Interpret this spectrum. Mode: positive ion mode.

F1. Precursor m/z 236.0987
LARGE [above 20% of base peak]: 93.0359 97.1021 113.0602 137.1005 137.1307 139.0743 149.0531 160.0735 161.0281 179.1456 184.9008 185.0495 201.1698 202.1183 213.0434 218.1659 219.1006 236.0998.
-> No annotation. Elutes at 4.4 min.

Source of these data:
Source: Homo sapiens
Mass spectrometer: maXis
Preparation in this study: Swabs of body sites and surfboard extracted; C18 reversed-phase LC-MS in positive mode on a maXis QTOF.
Method: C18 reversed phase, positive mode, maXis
Material: skin swab: Chest
Study: Surferbiome Ireland
